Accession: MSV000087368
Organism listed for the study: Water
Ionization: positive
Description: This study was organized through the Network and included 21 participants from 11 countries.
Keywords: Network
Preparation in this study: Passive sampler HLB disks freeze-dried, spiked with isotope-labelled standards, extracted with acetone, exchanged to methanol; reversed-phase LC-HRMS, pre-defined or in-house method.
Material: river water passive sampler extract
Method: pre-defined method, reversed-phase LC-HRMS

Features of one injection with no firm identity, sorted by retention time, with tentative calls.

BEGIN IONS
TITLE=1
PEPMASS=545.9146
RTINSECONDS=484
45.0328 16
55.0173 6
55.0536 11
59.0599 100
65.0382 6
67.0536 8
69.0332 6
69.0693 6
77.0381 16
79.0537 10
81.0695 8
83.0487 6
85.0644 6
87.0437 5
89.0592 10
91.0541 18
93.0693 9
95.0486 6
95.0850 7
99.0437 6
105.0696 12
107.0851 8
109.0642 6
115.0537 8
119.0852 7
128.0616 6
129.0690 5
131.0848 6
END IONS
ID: Fragments with one fitting formula: 119.0852 C9H11+, 105.0696 C8H9+, 99.0437 C5H7O2+, 91.0541 C7H7+, 87.0437 C4H7O2+, 81.0695 C6H9+, 69.0332 C4H5O+, 65.0382 C5H5+. No formula scored well. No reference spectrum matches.

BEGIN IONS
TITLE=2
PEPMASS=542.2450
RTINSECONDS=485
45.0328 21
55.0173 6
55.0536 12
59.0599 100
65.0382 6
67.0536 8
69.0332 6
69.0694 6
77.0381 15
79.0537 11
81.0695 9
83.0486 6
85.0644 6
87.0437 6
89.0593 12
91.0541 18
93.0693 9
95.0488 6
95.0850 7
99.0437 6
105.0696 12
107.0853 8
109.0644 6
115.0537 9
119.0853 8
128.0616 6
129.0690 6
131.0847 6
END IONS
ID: Fragments with one fitting formula: 119.0853 C9H11+, 107.0853 C8H11+, 105.0696 C8H9+, 99.0437 C5H7O2+, 95.0488 C6H7O+, 91.0541 C7H7+, 87.0437 C4H7O2+, 81.0695 C6H9+, 69.0332 C4H5O+, 65.0382 C5H5+. No formula scored well. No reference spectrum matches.

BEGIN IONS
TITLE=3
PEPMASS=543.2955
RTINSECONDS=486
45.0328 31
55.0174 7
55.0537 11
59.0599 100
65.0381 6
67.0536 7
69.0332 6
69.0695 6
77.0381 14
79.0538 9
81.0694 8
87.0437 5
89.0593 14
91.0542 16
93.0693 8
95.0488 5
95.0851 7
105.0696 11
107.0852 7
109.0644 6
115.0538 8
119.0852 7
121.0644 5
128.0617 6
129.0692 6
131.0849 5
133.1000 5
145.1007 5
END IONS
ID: Fragments with one fitting formula: 119.0852 C9H11+, 107.0852 C8H11+, 105.0696 C8H9+, 95.0488 C6H7O+, 91.0542 C7H7+, 89.0593 C4H9O2+, 87.0437 C4H7O2+, 69.0695 C5H9+, 69.0332 C4H5O+. No formula scored well. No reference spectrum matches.

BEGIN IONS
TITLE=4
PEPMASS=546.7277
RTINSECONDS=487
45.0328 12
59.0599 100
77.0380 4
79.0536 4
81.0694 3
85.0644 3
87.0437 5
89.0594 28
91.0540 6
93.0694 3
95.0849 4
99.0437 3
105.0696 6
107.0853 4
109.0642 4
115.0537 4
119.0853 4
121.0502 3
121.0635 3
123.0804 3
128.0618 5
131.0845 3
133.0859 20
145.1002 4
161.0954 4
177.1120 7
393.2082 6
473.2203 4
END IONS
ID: Fragments with one fitting formula: 105.0696 C8H9+, 91.0540 C7H7+, 89.0594 C4H9O2+, 59.0599 C2H7N2+. No formula scored well. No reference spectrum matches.

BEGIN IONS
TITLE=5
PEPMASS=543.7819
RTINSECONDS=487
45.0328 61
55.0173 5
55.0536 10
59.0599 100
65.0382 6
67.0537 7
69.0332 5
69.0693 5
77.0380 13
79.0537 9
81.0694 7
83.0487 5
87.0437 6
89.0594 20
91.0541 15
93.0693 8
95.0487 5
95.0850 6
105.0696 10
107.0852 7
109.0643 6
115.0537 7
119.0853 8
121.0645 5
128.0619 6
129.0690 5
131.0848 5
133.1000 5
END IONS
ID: Fragments with one fitting formula: 119.0853 C9H11+, 107.0852 C8H11+, 105.0696 C8H9+, 91.0541 C7H7+, 89.0594 C4H9O2+, 87.0437 C4H7O2+, 69.0332 C4H5O+, 65.0382 C5H5+, 59.0599 C2H7N2+. No formula scored well. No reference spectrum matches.

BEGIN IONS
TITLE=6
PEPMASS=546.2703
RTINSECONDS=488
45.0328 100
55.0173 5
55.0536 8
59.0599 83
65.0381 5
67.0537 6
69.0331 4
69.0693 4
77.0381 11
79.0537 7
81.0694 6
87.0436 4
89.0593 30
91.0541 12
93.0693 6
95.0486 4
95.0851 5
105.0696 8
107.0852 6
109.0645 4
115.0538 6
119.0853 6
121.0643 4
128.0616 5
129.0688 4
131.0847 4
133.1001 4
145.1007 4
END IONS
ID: Fragments with one fitting formula: 119.0853 C9H11+, 107.0852 C8H11+, 105.0696 C8H9+, 91.0541 C7H7+, 89.0593 C4H9O2+. No formula scored well. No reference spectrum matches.

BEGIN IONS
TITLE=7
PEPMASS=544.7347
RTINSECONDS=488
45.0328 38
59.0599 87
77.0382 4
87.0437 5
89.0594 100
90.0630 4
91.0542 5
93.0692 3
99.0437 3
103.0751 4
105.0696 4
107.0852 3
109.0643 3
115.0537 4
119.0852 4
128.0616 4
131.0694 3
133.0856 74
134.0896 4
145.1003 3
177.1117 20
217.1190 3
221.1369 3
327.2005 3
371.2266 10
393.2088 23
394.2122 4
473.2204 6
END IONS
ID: Fragments with one fitting formula: 91.0542 C7H7+, 89.0594 C4H9O2+, 87.0437 C4H7O2+. No formula scored well. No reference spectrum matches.

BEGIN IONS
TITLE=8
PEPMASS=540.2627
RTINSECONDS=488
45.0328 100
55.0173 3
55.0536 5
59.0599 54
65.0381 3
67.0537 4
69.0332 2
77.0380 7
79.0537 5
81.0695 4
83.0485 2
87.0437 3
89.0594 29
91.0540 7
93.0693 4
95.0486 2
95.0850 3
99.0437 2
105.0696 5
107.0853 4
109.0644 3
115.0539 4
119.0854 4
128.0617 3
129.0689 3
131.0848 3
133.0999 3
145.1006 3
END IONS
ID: Fragments with one fitting formula: 105.0696 C8H9+, 91.0540 C7H7+, 89.0594 C4H9O2+. No formula scored well. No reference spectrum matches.

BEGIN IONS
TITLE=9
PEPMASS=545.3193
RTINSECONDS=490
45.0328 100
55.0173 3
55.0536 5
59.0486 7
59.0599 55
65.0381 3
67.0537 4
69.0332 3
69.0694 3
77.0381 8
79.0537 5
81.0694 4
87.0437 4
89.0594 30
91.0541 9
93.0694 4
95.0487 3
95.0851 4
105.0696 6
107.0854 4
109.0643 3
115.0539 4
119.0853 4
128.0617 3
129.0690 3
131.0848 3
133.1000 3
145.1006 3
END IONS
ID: Fragments with one fitting formula: 105.0696 C8H9+, 91.0541 C7H7+, 89.0594 C4H9O2+. No formula scored well. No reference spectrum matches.

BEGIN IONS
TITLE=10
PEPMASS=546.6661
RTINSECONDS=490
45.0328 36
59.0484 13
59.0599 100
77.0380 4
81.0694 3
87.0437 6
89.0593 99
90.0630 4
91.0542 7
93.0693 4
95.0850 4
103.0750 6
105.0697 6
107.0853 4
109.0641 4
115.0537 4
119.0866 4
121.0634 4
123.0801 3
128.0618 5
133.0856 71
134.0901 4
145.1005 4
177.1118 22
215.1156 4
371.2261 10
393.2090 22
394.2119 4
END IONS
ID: Fragments with one fitting formula: 105.0697 C8H9+, 103.0750 C5H11O2+, 91.0542 C7H7+, 89.0593 C4H9O2+, 87.0437 C4H7O2+. No formula scored well. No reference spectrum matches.

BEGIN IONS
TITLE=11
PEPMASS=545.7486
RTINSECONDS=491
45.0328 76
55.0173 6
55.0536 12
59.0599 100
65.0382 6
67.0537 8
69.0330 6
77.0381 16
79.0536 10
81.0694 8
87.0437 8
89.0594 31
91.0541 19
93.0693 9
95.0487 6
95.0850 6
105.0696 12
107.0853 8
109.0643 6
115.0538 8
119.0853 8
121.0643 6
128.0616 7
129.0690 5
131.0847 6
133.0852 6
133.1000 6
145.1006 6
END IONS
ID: Fragments with one fitting formula: 119.0853 C9H11+, 107.0853 C8H11+, 105.0696 C8H9+, 91.0541 C7H7+, 89.0594 C4H9O2+, 87.0437 C4H7O2+, 65.0382 C5H5+. No formula scored well. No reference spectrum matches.

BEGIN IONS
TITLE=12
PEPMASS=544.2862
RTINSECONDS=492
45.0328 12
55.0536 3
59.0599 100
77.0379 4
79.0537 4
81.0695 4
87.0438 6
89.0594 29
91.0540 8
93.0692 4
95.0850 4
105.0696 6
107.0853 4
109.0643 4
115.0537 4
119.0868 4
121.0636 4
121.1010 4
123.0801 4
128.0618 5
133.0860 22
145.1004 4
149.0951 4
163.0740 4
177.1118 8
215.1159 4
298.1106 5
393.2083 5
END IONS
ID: Fragments with one fitting formula: 105.0696 C8H9+, 91.0540 C7H7+, 89.0594 C4H9O2+, 87.0438 C4H7O2+. No formula scored well. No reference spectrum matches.

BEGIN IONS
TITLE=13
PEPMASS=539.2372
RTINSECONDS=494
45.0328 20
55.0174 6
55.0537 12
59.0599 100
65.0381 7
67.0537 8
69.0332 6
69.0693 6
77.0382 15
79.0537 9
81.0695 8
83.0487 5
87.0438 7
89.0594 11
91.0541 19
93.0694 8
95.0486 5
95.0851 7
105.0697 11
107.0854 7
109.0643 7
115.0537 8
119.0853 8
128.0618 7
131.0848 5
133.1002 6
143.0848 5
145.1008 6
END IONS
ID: Fragments with one fitting formula: 119.0853 C9H11+, 107.0854 C8H11+, 105.0697 C8H9+, 91.0541 C7H7+, 89.0594 C4H9O2+, 87.0438 C4H7O2+, 81.0695 C6H9+, 77.0382 C6H5+, 69.0332 C4H5O+. No formula scored well. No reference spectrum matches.

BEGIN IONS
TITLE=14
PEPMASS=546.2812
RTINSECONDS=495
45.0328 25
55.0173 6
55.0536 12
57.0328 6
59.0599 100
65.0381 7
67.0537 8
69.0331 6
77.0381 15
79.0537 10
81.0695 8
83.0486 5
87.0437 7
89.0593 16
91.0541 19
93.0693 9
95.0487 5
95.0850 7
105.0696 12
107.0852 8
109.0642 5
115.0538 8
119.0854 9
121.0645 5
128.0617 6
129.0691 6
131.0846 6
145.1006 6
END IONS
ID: Fragments with one fitting formula: 119.0854 C9H11+, 115.0538 C9H7+, 107.0852 C8H11+, 105.0696 C8H9+, 91.0541 C7H7+, 89.0593 C4H9O2+, 87.0437 C4H7O2+, 81.0695 C6H9+, 69.0331 C4H5O+. No formula scored well. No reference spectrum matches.

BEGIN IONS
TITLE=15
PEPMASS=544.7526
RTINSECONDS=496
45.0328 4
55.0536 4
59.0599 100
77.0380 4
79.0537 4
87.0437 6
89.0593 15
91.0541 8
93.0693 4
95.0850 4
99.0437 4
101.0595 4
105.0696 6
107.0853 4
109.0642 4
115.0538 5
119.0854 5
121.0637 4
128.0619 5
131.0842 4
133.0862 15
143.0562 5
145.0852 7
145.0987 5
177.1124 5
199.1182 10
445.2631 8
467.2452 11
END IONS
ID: Fragments with one fitting formula: 119.0854 C9H11+, 105.0696 C8H9+, 91.0541 C7H7+, 89.0593 C4H9O2+, 87.0437 C4H7O2+. No formula scored well. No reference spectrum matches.

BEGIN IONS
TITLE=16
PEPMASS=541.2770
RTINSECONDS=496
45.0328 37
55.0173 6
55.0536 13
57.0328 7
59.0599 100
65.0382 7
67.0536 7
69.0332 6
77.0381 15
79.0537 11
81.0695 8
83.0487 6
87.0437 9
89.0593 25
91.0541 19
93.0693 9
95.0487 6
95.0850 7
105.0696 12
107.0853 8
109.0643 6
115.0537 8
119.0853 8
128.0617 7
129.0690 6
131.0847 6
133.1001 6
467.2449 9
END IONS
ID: Fragments with one fitting formula: 119.0853 C9H11+, 107.0853 C8H11+, 105.0696 C8H9+, 95.0487 C6H7O+, 91.0541 C7H7+, 89.0593 C4H9O2+, 87.0437 C4H7O2+, 81.0695 C6H9+, 69.0332 C4H5O+, 65.0382 C5H5+. No formula scored well. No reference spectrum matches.

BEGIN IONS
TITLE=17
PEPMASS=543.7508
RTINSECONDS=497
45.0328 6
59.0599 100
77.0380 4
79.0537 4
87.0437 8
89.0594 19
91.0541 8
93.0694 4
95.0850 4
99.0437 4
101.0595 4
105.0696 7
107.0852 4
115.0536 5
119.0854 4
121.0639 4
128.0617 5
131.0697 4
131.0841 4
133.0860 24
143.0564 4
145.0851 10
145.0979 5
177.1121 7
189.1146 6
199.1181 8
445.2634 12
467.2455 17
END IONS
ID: Fragments with one fitting formula: 105.0696 C8H9+, 91.0541 C7H7+, 89.0594 C4H9O2+, 87.0437 C4H7O2+, 59.0599 C2H7N2+. No formula scored well. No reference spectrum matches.

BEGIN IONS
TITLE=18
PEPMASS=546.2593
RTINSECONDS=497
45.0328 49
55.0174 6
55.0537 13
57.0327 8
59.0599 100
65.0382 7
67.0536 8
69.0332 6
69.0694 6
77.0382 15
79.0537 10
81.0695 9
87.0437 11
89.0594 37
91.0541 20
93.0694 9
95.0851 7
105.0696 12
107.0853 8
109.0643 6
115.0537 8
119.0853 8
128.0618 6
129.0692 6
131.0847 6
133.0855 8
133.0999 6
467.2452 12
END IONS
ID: Fragments with one fitting formula: 119.0853 C9H11+, 107.0853 C8H11+, 105.0696 C8H9+, 91.0541 C7H7+, 89.0594 C4H9O2+, 87.0437 C4H7O2+, 81.0695 C6H9+, 77.0382 C6H5+, 69.0332 C4H5O+, 65.0382 C5H5+. No formula scored well. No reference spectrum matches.

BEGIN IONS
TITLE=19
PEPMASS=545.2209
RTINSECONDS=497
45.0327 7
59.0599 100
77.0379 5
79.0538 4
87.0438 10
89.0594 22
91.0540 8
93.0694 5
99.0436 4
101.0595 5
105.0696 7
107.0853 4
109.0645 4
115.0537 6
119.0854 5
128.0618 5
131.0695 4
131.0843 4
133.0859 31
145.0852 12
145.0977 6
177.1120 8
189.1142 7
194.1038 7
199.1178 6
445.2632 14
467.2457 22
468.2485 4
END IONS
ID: Fragments with one fitting formula: 145.0977 C6H13N2O2+, 119.0854 C9H11+, 105.0696 C8H9+, 101.0595 C5H9O2+, 91.0540 C7H7+, 89.0594 C4H9O2+, 87.0438 C4H7O2+. No formula scored well. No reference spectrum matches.
